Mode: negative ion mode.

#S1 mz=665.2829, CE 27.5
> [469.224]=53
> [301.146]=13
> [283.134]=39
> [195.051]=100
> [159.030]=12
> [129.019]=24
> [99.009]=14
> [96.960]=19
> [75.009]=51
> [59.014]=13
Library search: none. Candidate ion formulas, none certain: C33H45O14- (score 0.41, explains 95%). Small ions: 159.030 C6H7O5-, 129.019 C5H5O4-, 99.009 C4H3O3-, 75.009 C2H3O3-, 59.014 C2H3O2-.

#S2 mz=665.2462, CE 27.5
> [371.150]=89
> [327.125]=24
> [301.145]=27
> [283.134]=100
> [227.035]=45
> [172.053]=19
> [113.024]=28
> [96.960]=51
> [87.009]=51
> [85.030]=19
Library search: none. Candidate ion formulas, none certain: C33H37N4O11- (score 0.12, explains 89%). Small ions: 113.024 C5H5O3-, 87.009 C3H3O3-, 85.030 C4H5O2-. Possible markers: 113.024 (hexuronic acid or hexose fragment).

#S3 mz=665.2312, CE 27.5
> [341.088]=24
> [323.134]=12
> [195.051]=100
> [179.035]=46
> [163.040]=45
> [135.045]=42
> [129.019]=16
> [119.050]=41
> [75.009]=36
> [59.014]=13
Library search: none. Candidate ion formulas, none certain: C28H41O18- (score 0.65, explains 97%). Under C28H41O18-: fragment formulas: 341.088 C15H17O9-, 323.134 C13H23O9-, 195.051 C6H11O7-, 179.035 C9H7O4-, 163.040 C9H7O3-, 135.045 C8H7O2-, 129.019 C5H5O4-, 119.050 C8H7O-, 75.009 C2H3O3-, 59.014 C2H3O2-.

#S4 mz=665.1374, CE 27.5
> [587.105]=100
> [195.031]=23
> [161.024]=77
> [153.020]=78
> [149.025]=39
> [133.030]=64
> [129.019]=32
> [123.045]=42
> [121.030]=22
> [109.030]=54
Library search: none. Candidate ion formulas, none certain: C29H29O18- (score 0.58, explains 100%). Top candidate: [M-H]- of C29H30O18. Under C29H29O18-: fragment formulas: 587.105 C27H23O15-, 195.031 C9H7O5-, 161.024 C9H5O3-, 153.020 C7H5O4-, 149.025 C8H5O3-, 133.030 C8H5O2-, 129.019 C5H5O4-, 123.045 C7H7O2-, 121.030 C7H5O2-, 109.030 C6H5O2-.

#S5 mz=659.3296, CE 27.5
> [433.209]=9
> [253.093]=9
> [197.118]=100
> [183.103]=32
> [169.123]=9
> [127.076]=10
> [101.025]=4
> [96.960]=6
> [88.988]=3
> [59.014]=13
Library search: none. Candidate ion formulas, none certain: C32H51O14- (score 0.62, explains 92%); C33H47N4O10- (score 0.17, explains 92%). Under C32H51O14-: fragments: 433.209 C20H33O10-, 253.093 C9H17O8-, 197.118 C11H17O3-, 183.103 C10H15O3-, 169.123 C10H17O2-, 127.076 C7H11O2-, 101.025 C4H5O3-, 59.014 C2H3O2-.

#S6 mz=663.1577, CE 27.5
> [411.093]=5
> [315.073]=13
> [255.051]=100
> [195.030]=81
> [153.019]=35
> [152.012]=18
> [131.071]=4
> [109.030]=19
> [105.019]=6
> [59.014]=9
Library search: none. Candidate ion formulas, none certain: C30H31O17- (score 0.76, explains 98%). Top candidate: [M-H]- of C30H32O17. Under C30H31O17-: fragments: 411.093 C18H19O11-, 315.073 C13H15O9-, 255.051 C11H11O7-, 195.030 C9H7O5-, 153.019 C7H5O4-, 109.030 C6H5O2-, 105.019 C3H5O4-, 59.014 C2H3O2-.

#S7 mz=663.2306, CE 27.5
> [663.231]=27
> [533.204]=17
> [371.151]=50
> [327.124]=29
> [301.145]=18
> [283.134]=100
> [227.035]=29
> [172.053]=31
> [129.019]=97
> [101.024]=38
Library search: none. Candidate ion formulas, none certain: C32H39O15- (score 0.61, explains 100%). Top candidate: [M-H]- of C32H40O15. Under C32H39O15-: fragment formulas: 533.204 C27H33O11-, 371.151 C21H23O6-, 327.124 C19H19O5-, 301.145 C18H21O4-, 283.134 C18H19O3-, 227.035 C13H7O4-, 129.019 C5H5O4-, 101.024 C4H5O3-.

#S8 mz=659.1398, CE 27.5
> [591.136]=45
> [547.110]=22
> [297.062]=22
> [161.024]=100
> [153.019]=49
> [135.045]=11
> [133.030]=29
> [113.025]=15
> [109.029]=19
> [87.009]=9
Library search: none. Candidate ion formulas, none certain: C27H32O17P- (score 0.25, explains 100%). Small ions: 113.025 C5H5O3-, 109.029 C6H5O2-, 87.009 C3H3O3-. Possible markers: 113.025 (hexuronic acid or hexose fragment).

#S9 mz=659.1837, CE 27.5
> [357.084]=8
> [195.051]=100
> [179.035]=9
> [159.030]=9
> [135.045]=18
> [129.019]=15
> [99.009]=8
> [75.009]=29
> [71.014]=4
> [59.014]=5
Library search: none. Candidate ion formulas, none certain: C28H35O18- (score 0.88, explains 93%). Top candidate: [M-H]- of C28H36O18. Under C28H35O18-: fragment formulas: 195.051 C6H11O7-, 179.035 C9H7O4-, 159.030 C6H7O5-, 135.045 C8H7O2-, 129.019 C5H5O4-, 99.009 C4H3O3-, 75.009 C2H3O3-, 71.014 C3H3O2-, 59.014 C2H3O2-.

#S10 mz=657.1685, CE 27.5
> [341.088]=24 <C15H17O9->
> [195.051]=8 <C6H11O7->
> [177.040]=6 <C6H9O6->
> [163.040]=100 <C9H7O3->
> [119.050]=74 <C8H7O->
> [87.009]=5 <C3H3O3->
> [85.030]=11 <C4H5O2->
> [75.009]=11 <C2H3O3->
Ion formula probably C28H33O18-. (p = 0.51).

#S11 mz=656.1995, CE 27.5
> [656.201]=57 <C32H34NO14- precursor>
> [520.182]=17 <C25H30NO11- (C7H4O3 lost)>
> [358.151]=18 <C16H24NO8->
> [195.030]=17 <C9H7O5->
> [179.035]=14 <C9H7O4->
> [161.025]=100 <C9H5O3->
> [153.020]=27 <C7H5O4->
> [135.046]=21 <C8H7O2->
> [133.030]=31 <C8H5O2->
> [109.030]=21 <C6H5O2->
Ion formula probably C32H34NO14-. (p = 0.56).

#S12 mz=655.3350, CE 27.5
> [655.331]=20 <C33H51O13- precursor>
> [637.325]=71 <C33H49O12- (H2O lost)>
> [401.232]=34 <C24H33O5->
> [225.113]=24 <C12H17O4->
> [211.134]=100 <C12H19O3->
> [207.103]=57 <C12H15O3->
> [109.066]=23 <C7H9O->
> [96.960]=11
> [71.014]=22 <C3H3O2->
> [59.014]=39 <C2H3O2->
Ion formula probably C33H51O13-. (p = 0.81).

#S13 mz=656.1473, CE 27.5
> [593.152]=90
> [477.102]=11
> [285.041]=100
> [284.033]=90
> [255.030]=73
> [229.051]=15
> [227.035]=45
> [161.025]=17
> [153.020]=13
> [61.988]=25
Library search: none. Candidate ion formulas, none certain: C38H27NO8P- (score 0.10, explains 100%).

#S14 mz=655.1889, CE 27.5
> [407.135]=77 <C20H23O9->
> [299.092]=18 <C17H15O5->
> [165.056]=46 <C9H9O3->
> [151.040]=90 <C8H7O3->
> [150.032]=47 <C8H6O3-•>
> [149.061]=18 <C9H9O2->
> [149.025]=17 <C8H5O3->
> [136.017]=100 <C7H4O3-•>
> [134.037]=22 <C8H6O2-•>
> [59.014]=21 <C2H3O2->
Ion formula probably C29H35O17-. (p = 0.83).

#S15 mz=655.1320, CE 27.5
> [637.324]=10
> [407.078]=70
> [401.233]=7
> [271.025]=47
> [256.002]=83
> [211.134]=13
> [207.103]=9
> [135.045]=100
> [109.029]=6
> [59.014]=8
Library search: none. Candidate ion formulas, none certain: C31H27O16- (score 0.61, explains 87%). Top candidate: [M-H]- of C31H28O16. Under C31H27O16-: fragment formulas: 407.078 C22H15O8-, 207.103 C12H15O3-, 135.045 C8H7O2-, 109.029 C6H5O2-, 59.014 C2H3O2-.

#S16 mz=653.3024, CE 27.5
> [653.302]=47 <C33H51O9P2- precursor>
> [447.134]=7 <C19H29O8P2->
> [355.168]=4
> [309.208]=6 <C18H29O4->
> [285.126]=4 <C14H22O4P->
> [205.159]=4
> [149.001]=8 <C4H6O4P->
> [78.959]=100 <O3P->
Ion formula probably C33H51O9P2-. (p = 0.64).

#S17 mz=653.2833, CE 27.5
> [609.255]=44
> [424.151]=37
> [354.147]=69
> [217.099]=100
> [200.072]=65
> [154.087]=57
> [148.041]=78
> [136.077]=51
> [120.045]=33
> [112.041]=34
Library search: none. No confident formula. Small ions: 154.087 C8H12NO2-, 136.077 C8H10NO-, 112.041 C5H6NO2-.

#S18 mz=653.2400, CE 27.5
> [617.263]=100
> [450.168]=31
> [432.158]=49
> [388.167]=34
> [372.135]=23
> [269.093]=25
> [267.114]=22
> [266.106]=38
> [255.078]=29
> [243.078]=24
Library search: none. No confident formula. Losses from the precursor: HCl to 617.263.

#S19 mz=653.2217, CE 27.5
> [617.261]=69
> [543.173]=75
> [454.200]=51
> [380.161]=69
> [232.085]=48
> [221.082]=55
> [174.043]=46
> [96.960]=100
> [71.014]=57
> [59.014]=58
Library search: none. No confident formula. Small ions: 71.014 C3H3O2-, 59.014 C2H3O2-.

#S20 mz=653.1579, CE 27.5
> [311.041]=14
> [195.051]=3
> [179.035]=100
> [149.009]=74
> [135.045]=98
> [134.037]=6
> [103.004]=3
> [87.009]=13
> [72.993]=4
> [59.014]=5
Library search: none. Candidate ion formulas, none certain: C25H33O20- (score 0.59, explains 100%); C36H30O10P- (score 0.26, explains 100%); C26H29N4O16- (score 0.13, explains 100%). Top candidate: [M-H]- of C25H34O20. Under C25H33O20-: fragment formulas: 311.041 C13H11O9-, 179.035 C9H7O4-, 149.009 C4H5O6-, 135.045 C8H7O2-, 87.009 C3H3O3-, 59.014 C2H3O2-.

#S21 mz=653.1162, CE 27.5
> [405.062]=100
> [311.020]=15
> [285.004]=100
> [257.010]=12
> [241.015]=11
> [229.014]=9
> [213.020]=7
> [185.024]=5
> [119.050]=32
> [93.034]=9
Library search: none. Candidate ion formulas, none certain: C31H25O16- (score 0.62, explains 96%). Top candidate: [M-H]- of C31H26O16. Under C31H25O16-: fragments: 405.062 C22H13O8-, 119.050 C8H7O-, 93.034 C6H5O-.

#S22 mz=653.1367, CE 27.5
> [295.046]=23 <C13H11O8->
> [195.051]=4 <C6H11O7->
> [163.040]=100 <C9H7O3->
> [149.009]=34 <C4H5O6->
> [119.050]=71 <C8H7O->
> [112.988]=5 <C4HO4->
> [87.009]=11 <C3H3O3->
> [59.014]=6 <C2H3O2->
Ion formula probably C28H29O18-. (p = 0.65).

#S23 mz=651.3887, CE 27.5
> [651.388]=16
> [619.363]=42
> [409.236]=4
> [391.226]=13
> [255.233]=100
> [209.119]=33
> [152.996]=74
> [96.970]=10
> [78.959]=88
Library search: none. Candidate ion formulas, none certain: C32H60O11P- (score 0.73, explains 90%). Top candidate: [M-H]- of C32H61O11P. Under C32H60O11P-: assigned ions: 619.363 C31H56O10P-, 391.226 C19H36O6P-, 255.233 C16H31O2-, 209.119 C12H17O3-, 152.996 C3H6O5P-, 96.970 H2O4P-, 78.959 O3P-. Losses from the precursor: CH4O to 619.363.

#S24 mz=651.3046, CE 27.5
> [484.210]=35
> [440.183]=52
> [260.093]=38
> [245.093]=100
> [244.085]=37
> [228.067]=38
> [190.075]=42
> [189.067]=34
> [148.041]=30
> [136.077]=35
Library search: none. No confident formula. Small ions: 136.077 C8H10NO-.

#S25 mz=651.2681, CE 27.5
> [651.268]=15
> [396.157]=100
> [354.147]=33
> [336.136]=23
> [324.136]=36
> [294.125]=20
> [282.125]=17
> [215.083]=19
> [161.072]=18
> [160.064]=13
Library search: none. No confident formula.

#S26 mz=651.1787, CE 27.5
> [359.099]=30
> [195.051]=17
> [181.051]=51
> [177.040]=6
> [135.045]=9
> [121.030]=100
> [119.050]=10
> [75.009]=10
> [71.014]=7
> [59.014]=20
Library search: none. Candidate ion formulas, none certain: C26H35O19- (score 0.76, explains 90%); C27H31N4O15- (score 0.20, explains 90%). Top candidate: [M-H]- of C26H36O19. Under C26H35O19-: peaks explained: 359.099 C15H19O10-, 195.051 C6H11O7-, 181.051 C9H9O4-, 177.040 C6H9O6-, 135.045 C8H7O2-, 121.030 C7H5O2-, 119.050 C8H7O-, 75.009 C2H3O3-, 71.014 C3H3O2-, 59.014 C2H3O2-.

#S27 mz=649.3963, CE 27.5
> [325.202]=21 <C18H29O5->
> [323.187]=11 <C18H27O5->
> [307.191]=44 <C18H27O4->
> [305.176]=44 <C18H25O4->
> [289.182]=18 <C18H25O3->
> [245.190]=10 <C17H25O->
> [209.118]=100 <C12H17O3->
> [171.102]=11 <C9H15O3->
> [85.030]=21 <C4H5O2->
> [59.014]=24 <C2H3O2->
C36H57O10-; most likely C36H58O10 as [M-H]-. No structure assigned. (p = 0.76).

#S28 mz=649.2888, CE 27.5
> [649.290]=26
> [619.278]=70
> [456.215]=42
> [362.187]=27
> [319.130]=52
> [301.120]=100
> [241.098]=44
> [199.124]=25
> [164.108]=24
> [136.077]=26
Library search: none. No confident formula. Losses from the precursor: CH2O to 619.278. Small ions: 164.108 C10H14NO-, 136.077 C8H10NO-.

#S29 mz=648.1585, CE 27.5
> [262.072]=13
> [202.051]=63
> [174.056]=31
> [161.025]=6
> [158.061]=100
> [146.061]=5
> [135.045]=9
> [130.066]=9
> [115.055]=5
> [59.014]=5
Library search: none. Candidate ion formulas, none certain: C29H30NO16- (score 0.54, explains 98%). Top candidate: [M-H]- of C29H31NO16. Under C29H30NO16-: assigned ions: 262.072 C13H12NO5-, 202.051 C11H8NO3-, 174.056 C10H8NO2-, 161.025 C9H5O3-, 158.061 C10H8NO-, 146.061 C9H8NO-, 135.045 C8H7O2-, 130.066 C9H8N-, 115.055 C9H7-, 59.014 C2H3O2-.

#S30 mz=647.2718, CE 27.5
> [647.276]=6 <C33H43O13- precursor>
> [469.223]=13 <C27H33O7- (C6H10O6 lost)>
> [425.231]=7
> [179.035]=22 <C9H7O4->
> [178.027]=7
> [135.045]=100 <C8H7O2->
> [134.038]=26 <C8H6O2-•>
> [133.030]=4
> [116.929]=20
Ion formula probably C33H43O13-. (p = 0.79).

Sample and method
Organism listed for the study: Alsophila spinulosa
Mass spectrometer: Q Exactive
Project: Reference metabolome of Alsophila spinulosa, several tissues, redundant spectra removed
